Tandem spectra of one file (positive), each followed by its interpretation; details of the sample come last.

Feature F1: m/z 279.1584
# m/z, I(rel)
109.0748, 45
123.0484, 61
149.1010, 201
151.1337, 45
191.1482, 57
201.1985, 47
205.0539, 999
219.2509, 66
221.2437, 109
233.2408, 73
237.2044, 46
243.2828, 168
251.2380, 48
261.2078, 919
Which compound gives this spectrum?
The ion is C16H23O4+. This scan alone may not settle the call. Much of the strong signal is not assigned to this ion. It comes off at 251 s.

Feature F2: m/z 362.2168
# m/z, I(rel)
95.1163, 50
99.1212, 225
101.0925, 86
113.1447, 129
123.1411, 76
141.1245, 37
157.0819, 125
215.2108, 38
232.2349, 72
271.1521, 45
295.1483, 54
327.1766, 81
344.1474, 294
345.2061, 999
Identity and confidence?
The ion is C17H32NO7+. This scan alone may not settle the call. Much of the strong signal is not assigned to this ion. It comes off at 237 s.

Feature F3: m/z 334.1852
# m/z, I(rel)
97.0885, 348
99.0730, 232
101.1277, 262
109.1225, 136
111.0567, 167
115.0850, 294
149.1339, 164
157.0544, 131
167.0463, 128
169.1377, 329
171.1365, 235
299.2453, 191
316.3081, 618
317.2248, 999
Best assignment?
The ion is C15H28NO7+. This scan alone may not settle the call. Much of the strong signal is not assigned to this ion. It comes off at 230 s.

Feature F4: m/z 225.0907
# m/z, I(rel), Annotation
123.1240, 16, 
143.0648, 16, 
149.1484, 17, 
151.1749, 21, 
161.1972, 10, 
165.0602, 350, 
167.0006, 18, 
179.0951, 80, 
183.1490, 41, 
189.1568, 36, 
193.1609, 29, 
197.0955, 999, C14H13O+ loss of CO
206.0963, 16, 
207.0742, 282, 
What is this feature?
[M+H-H2O]+ of C15H14O3; best candidate, uncertain: methyl 2-hydroxy-2,2-diphenylacetate, COC(=O)C(O)(c1ccccc1)c1ccccc1. This scan alone may not settle the call. It comes off at 263 s.
Ranked candidates for C15H14O3 [M+H-H2O]+: methyl 2-hydroxy-2,2-diphenylacetate, COC(=O)C(O)(c1ccccc1)c1ccccc1: 63%; none of these: 37%

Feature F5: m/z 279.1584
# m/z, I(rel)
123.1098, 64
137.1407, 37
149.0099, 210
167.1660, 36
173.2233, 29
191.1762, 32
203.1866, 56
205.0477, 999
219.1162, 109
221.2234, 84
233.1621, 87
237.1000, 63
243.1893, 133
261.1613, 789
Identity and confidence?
The ion is C16H23O4+. This scan alone may not settle the call. Much of the strong signal is not assigned to this ion. It comes off at 229 s.

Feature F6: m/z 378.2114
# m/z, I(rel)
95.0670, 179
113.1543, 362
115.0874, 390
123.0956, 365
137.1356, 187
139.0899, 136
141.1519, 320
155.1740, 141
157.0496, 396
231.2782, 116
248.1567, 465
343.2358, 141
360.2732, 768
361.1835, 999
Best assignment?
Small ions: 157.0496 C7H9O4+. It comes off at 237 s.

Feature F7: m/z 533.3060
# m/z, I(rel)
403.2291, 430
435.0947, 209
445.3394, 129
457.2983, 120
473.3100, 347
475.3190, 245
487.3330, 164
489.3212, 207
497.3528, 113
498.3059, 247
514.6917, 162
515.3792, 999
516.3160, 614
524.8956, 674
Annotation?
Ion formula probably C25H45N2O10+. Another ion of the same compound would help confirm this. Much of the strong signal is not assigned to this ion. It comes off at 223 s.

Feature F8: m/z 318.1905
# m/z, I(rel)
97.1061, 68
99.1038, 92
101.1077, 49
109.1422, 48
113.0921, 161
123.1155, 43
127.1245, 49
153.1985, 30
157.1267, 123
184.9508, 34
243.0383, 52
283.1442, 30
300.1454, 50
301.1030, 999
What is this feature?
The ion is C15H28NO6+. This scan alone may not settle the call. Much of the strong signal is not assigned to this ion. It comes off at 236 s.

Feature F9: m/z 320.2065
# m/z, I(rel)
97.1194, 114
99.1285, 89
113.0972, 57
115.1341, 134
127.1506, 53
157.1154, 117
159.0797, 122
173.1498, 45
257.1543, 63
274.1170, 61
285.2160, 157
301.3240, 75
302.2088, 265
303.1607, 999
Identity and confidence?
Ion formula probably C15H30NO6+. This scan alone may not settle the call. Much of the strong signal is not assigned to this ion. It comes off at 241 s.

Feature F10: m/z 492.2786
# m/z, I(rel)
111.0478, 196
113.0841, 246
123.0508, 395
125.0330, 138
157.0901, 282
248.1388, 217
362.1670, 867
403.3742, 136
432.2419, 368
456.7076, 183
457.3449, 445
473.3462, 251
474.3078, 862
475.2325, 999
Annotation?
The ion is C23H42NO10+. This scan alone may not settle the call. Much of the strong signal is not assigned to this ion. It comes off at 233 s.

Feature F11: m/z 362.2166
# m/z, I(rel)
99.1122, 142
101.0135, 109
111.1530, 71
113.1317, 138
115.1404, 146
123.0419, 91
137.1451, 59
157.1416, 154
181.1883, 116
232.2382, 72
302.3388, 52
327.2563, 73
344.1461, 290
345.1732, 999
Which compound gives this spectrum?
The ion is C17H32NO7+. This scan alone may not settle the call. Much of the strong signal is not assigned to this ion. It comes off at 260 s.

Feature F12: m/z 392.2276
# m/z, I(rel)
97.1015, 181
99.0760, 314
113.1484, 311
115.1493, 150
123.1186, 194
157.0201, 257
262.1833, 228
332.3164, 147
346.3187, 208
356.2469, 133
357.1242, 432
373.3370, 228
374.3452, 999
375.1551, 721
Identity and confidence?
Ion formula probably C18H34NO8+. This scan alone may not settle the call. Much of the strong signal is not assigned to this ion. It comes off at 253 s.

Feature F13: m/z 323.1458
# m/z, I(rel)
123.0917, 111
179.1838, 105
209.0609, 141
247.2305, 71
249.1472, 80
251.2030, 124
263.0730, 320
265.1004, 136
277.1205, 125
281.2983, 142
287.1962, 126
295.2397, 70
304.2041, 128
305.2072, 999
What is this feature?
Ion formula probably C15H24NaO6+. Another ion of the same compound would help confirm this. Much of the strong signal is not assigned to this ion. It comes off at 232 s.

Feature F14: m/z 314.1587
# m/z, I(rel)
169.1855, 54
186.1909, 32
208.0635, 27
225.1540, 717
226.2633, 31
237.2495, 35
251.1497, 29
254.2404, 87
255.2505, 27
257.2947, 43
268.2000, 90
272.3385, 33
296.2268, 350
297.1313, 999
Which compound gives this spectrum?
Ion formula probably C15H24NO6+. This scan alone may not settle the call. Much of the strong signal is not assigned to this ion. It comes off at 224 s.

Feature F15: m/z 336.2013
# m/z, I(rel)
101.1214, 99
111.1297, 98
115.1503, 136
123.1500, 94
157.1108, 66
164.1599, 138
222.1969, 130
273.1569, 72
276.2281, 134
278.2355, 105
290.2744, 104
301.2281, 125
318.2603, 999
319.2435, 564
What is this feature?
Ion formula probably C15H30NO7+. Another ion of the same compound would help confirm this. Much of the strong signal is not assigned to this ion. It comes off at 244 s.

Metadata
Source: Homo sapiens
Mass spectrometer: LTQ Orbitrap Velos
Study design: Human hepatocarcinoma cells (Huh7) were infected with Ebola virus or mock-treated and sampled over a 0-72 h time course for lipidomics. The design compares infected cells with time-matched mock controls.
Time: 72 h
Extract: chloroform/methanol lipid phase (MPLEx)
Treatment: mock infection (no virus)
Method: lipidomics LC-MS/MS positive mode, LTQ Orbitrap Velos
Material: hepatocarcinoma cell line cells
Study: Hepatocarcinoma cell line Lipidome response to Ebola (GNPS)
